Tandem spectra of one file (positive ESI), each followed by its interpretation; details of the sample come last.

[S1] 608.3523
1. 183.0984 : 0.047
2. 184.0728 : 1.000 C5H15NO4P+
3. 256.2678 : 0.037
4. 341.3052 : 0.946 C21H41O3+
5. 413.2567 : 0.035
6. 421.2571 : 0.035
7. 449.3590 : 0.504
8. 467.3376 : 0.832 C27H47O6+
9. 467.3756 : 0.334 C28H51O5+
10. 482.3348 : 0.057
11. 548.3360 : 0.054 C27H51NO8P+
12. 590.3751 : 0.119
13. 606.4442 : 0.106
Ion formula probably C29H55NO10P+. Likely class: Glycerophospholipids. (p = 0.85). Elutes at 2.7 min.

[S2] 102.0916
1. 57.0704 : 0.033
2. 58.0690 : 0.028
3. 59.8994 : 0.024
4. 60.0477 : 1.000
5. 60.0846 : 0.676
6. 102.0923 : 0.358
Ion formula probably C5H12NO+. Elutes at 2.8 min.

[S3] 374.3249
1. 67.0570 : 0.034
2. 81.0716 : 0.037
3. 88.1143 : 0.038
4. 95.0868 : 0.066
5. 97.0989 : 0.044
6. 107.0846 : 0.059 C8H11+
7. 111.1202 : 0.035
8. 121.1023 : 0.098 C9H13+
9. 135.1176 : 0.097 C10H15+
10. 139.1056 : 0.035
11. 149.1301 : 0.052
12. 165.1632 : 0.043 C12H21+
13. 247.2416 : 0.228 C18H31+
14. 265.2537 : 0.580 C18H33O+
15. 283.2638 : 0.105 C18H35O2+
16. 314.3131 : 0.053
17. 339.2892 : 0.863 C21H39O3+
18. 357.2977 : 1.000
Ion formula C21H44NO4+; adduct and structure open. Likely class: Glycerolipids. (p = 1.00). Elutes at 2.8 min.

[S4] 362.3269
1. 57.0735 : 0.030
2. 71.0865 : 0.027
3. 95.0870 : 0.032
4. 109.1009 : 0.023
5. 235.2401 : 0.029
6. 253.2524 : 0.175 C17H33O+
7. 271.2592 : 0.055
8. 327.2885 : 1.000 C20H39O3+
9. 345.2990 : 0.583 C20H41O4+
10. 362.3245 : 0.128 C20H44NO4+ precursor
Probably MG 17:0, C20H40O4, as [M+NH4]+. (p = 0.83). Elutes at 3.0 min.

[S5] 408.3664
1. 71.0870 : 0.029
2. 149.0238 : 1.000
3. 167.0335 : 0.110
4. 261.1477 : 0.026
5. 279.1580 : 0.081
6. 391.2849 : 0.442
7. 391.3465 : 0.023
Ion formula C22H50NO5+; adduct and structure open. A better scan would help confirm this. Elutes at 2.7 min.

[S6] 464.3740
1. 74.0975 : 0.605 C4H12N+
2. 83.0932 : 0.065
3. 88.1122 : 0.286 C5H14N+
4. 171.1344 : 0.046
5. 172.1123 : 0.456 C12H14N+
6. 223.0627 : 0.106
7. 341.0176 : 0.131
8. 341.0424 : 0.033
9. 343.0353 : 0.066
10. 379.2857 : 0.069 C23H39O4+
11. 411.2989 : 0.108
12. 446.3875 : 0.075
13. 447.1058 : 0.262
14. 464.3737 : 1.000 C28H50NO4+ precursor
Ion formula probably C28H50NO4+. A better scan would help confirm this. (p = 0.73). Elutes at 2.9 min.

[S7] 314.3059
1. 57.0720 : 0.015
2. 88.1131 : 0.009
3. 91.0555 : 0.012
4. 149.0235 : 0.015
5. 150.0229 : 0.010
6. 206.0903 : 0.009
7. 268.2999 : 0.058 C18H38N+
8. 286.3093 : 0.420 C18H40NO+
9. 296.2943 : 0.182 C19H38NO+
10. 297.1884 : 0.010
11. 297.2785 : 0.035 C19H37O2+
12. 314.3043 : 1.000 C19H40NO2+ precursor
C19H40NO2+; most likely C19H39NO2 as [M+H]+. No structure assigned. (p = 0.81). Elutes at 2.8 min.

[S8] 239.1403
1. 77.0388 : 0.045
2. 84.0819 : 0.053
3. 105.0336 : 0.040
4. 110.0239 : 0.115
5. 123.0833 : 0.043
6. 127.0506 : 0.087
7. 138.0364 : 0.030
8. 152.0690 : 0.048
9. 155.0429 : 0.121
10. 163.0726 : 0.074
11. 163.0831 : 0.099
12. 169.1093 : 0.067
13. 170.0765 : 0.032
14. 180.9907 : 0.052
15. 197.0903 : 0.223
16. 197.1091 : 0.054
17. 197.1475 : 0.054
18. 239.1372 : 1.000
Low-mass fragments fit 110.0239 C5H4NO2+, 84.0819 C5H10N+, 77.0388 C6H5+. Often a marker: 84.0819 (lysine or pipecolate immonium); isomers are possible. No formula scored well. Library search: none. Elutes at 2.9 min.

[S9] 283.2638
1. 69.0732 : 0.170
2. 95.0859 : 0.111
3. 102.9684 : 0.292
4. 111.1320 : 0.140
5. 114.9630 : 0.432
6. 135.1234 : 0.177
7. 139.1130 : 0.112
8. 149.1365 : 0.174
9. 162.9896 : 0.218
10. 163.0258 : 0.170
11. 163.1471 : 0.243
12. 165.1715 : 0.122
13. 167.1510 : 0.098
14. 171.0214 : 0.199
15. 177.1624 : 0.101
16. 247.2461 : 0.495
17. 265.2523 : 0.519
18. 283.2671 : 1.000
Low-mass fragments fit 139.1130 C9H15O+, 95.0859 C7H11+. No formula scored well. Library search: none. Elutes at 3.0 min.

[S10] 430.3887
1. 88.1144 : 0.053
2. 102.1295 : 0.033
3. 184.0722 : 0.017
4. 311.2951 : 0.769 C20H39O2+
5. 347.1702 : 0.031
6. 412.3086 : 0.075
7. 430.3885 : 1.000 C25H52NO4+ precursor
Ion formula probably C25H52NO4+. A better scan would help confirm this. (p = 0.72). Elutes at 3.0 min.

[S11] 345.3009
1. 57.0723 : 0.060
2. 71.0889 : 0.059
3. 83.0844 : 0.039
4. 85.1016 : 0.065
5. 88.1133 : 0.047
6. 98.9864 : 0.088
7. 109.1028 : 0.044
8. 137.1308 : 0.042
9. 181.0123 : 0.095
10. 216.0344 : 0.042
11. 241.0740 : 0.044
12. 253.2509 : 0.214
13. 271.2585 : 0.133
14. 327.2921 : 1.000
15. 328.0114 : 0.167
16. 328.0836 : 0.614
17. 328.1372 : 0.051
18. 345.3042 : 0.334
Ion formula probably C20H41O4+. A better scan would help confirm this. Elutes at 3.0 min.

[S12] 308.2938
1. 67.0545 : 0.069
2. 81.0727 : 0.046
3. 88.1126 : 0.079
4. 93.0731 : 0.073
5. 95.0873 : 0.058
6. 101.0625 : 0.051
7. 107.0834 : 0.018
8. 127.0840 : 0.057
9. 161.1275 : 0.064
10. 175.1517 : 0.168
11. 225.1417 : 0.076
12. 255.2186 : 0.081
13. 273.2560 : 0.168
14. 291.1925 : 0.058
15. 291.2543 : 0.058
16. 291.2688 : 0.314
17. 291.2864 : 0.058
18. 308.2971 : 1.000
Ion formula probably C20H38NO+. Elutes at 2.9 min.

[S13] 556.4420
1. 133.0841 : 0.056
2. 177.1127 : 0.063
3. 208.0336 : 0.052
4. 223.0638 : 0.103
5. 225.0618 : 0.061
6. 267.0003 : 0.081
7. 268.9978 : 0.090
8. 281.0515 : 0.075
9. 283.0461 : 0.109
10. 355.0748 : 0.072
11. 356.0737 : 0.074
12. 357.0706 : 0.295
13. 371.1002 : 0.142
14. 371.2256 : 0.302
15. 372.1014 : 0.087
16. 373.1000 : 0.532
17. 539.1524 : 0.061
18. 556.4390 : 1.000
C28H62NO9+; most likely C28H58O9 as [M+NH4]+. No structure assigned. Elutes at 2.9 min.

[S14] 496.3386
1. 62.0589 : 0.006
2. 88.1139 : 0.019
3. 133.0873 : 0.023
4. 184.0719 : 0.086
5. 324.3251 : 0.065 C21H42NO+
6. 355.3214 : 0.302 C22H43O3+
7. 414.2686 : 0.052
8. 414.2889 : 0.016
9. 461.4060 : 0.009
10. 478.2971 : 0.018
11. 478.3176 : 0.043
12. 478.3344 : 0.155
13. 496.3399 : 1.000 C24H51NO7P+ precursor
Ion formula C24H51NO7P+; adduct and structure open. Likely class: Glycerophospholipids. A better scan would help confirm this. (p = 0.98). Elutes at 2.9 min.

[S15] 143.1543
1. 59.0638 : 0.128
2. 60.0506 : 0.009
3. 84.0816 : 0.068 C5H10N+
4. 101.0388 : 0.005
5. 101.1081 : 0.142 C5H13N2+
6. 102.0948 : 0.020
7. 102.1256 : 0.007
8. 125.1080 : 0.006
9. 143.1546 : 1.000 C8H19N2+ precursor
C8H19N2+; most likely C8H18N2 as [M+H]+. No structure assigned. Likely class: Organonitrogen compounds. (p = 0.87). Elutes at 3.0 min.
Candidates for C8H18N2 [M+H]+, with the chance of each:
- N,N'-di(propan-2-yl)ethene-1,2-diamine, CC(C)NC=CNC(C)C, p=6%
- N,N'-di(propan-2-yl)ethanimidamide, CC(=NC(C)C)NC(C)C, p=6%
- something else, p=88%

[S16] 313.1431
1. 65.0428 : 0.050
2. 91.0555 : 0.654
3. 149.0231 : 1.000 C8H5O3+
4. 205.0855 : 0.237 C12H13O3+
5. 205.1057 : 0.020
6. 239.0777 : 0.034
7. 296.1919 : 0.030
8. 313.1400 : 0.365
Likely Benzyl butyl phthalate, CCCCOC(=O)c1ccccc1C(=O)OCc1ccccc1 or a close isomer (C19H20O4, [M+H]+). Likely class: Benzene and substituted derivatives. A better scan would help confirm this. (p = 0.83). Elutes at 3.0 min.
Candidates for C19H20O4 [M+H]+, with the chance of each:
- Benzyl butyl phthalate, CCCCOC(=O)c1ccccc1C(=O)OCc1ccccc1, p=83%
- something else, p=17%

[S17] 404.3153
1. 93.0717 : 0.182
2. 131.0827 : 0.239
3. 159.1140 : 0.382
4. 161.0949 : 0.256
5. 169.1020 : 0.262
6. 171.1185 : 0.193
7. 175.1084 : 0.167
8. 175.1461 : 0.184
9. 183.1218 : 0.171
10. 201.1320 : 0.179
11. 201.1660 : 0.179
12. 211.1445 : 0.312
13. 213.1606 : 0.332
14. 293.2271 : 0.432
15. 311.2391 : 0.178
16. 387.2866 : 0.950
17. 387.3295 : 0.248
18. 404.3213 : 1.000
Low-mass fragments fit 169.1020 C13H13+. No formula scored well. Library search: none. Elutes at 2.8 min.

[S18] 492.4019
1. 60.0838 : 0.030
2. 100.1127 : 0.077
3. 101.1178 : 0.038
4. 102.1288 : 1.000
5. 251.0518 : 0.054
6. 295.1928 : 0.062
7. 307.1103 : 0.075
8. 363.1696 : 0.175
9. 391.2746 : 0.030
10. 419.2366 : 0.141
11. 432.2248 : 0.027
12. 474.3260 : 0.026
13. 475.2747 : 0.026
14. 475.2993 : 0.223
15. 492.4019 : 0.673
Low-mass fragments fit 102.1288 C6H16N+, 100.1127 C6H14N+. Ranked ion formulas (unconfirmed): C30H54NO4+ (score 0.10, explains 29%). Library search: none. Elutes at 2.7 min.

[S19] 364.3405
1. 57.0723 : 0.025
2. 57.0764 : 0.062
3. 71.0875 : 0.037
4. 88.1116 : 0.136
5. 89.0564 : 0.082
6. 111.0800 : 0.023
7. 151.0959 : 0.245 C6H15O4+
8. 199.9807 : 0.031
9. 201.1040 : 0.062
10. 239.1425 : 0.067
11. 262.1841 : 0.158
12. 281.1559 : 0.073
13. 281.1833 : 0.073
14. 285.2831 : 0.037
15. 296.2963 : 0.075 C19H38NO+
16. 329.2591 : 0.217
17. 346.3044 : 0.061
18. 347.3169 : 1.000 C20H43O4+
C20H46NO4+; most likely C20H42O4 as [M+NH4]+. No structure assigned. A better scan would help confirm this. (p = 0.71). Elutes at 2.8 min.
Candidates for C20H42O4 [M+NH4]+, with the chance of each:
- 2-[2-(2-tetradecoxyethoxy)ethoxy]ethanol, CCCCCCCCCCCCCCOCCOCCOCCO, p=29%
- 2-[2-(2-tetradecan-2-yloxyethoxy)ethoxy]ethanol, CCCCCCCCCCCCC(C)OCCOCCOCCO, p=8%
- something else, p=63%

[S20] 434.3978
1. 88.0734 : 0.029
2. 88.1126 : 1.000 C5H14N+
3. 97.0659 : 0.091 C6H9O+
4. 100.1097 : 0.092
5. 222.1190 : 0.137
Ion formula probably C28H52NO2+. (p = 0.51). Elutes at 2.7 min.

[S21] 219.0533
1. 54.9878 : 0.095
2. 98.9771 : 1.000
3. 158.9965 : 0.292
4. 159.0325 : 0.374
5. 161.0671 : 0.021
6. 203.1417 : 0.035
Likely metal adduct ion. (p = 0.60). Elutes at 3.0 min.

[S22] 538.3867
1. 104.1087 : 0.043
2. 125.0006 : 0.010 C2H6O4P+
3. 184.0722 : 0.178 C9H12O4+•
4. 256.2590 : 0.009
5. 256.2744 : 0.009
6. 283.2610 : 0.029
7. 397.2966 : 0.008
8. 478.2097 : 0.008
9. 478.2606 : 0.014
10. 520.3737 : 0.104 C27H55NO6P+
11. 521.4276 : 0.026
12. 538.3849 : 1.000 C27H57NO7P+ precursor
Probably LPC 19:0, C27H56NO7P, as [M+H]+. A better scan would help confirm this. (p = 0.77). Elutes at 2.7 min.

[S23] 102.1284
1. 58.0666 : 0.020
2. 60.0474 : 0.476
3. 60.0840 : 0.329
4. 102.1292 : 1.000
Ion formula probably C6H16N+. Elutes at 2.9 min.

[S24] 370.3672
1. 69.0723 : 0.031
2. 81.0731 : 0.021
3. 88.1120 : 0.040
4. 95.0851 : 0.029
5. 97.1033 : 0.022
6. 109.1020 : 0.052 C8H13+
7. 123.1183 : 0.042
8. 137.1303 : 0.030
9. 149.1319 : 0.029
10. 151.1488 : 0.032
11. 179.1788 : 0.022
12. 191.1795 : 0.054 C14H23+
13. 193.1947 : 0.020
14. 311.2888 : 0.037
15. 317.3369 : 0.024
16. 353.3429 : 1.000 C23H45O2+
17. 370.3639 : 0.268 C23H48NO2+ precursor
C23H48NO2+; most likely C23H44O2 as [M+NH4]+. No structure assigned. (p = 0.72). Elutes at 2.7 min.

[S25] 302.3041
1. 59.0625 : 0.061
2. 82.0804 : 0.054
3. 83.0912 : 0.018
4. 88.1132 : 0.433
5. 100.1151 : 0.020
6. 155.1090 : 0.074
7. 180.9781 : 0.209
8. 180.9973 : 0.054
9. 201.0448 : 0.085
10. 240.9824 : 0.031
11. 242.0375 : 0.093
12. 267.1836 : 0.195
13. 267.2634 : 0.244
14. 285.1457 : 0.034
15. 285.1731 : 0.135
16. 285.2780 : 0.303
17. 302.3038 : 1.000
Ion formula C18H40NO2+; adduct and structure open. Elutes at 3.0 min.

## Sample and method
Run type: pooled QC
Data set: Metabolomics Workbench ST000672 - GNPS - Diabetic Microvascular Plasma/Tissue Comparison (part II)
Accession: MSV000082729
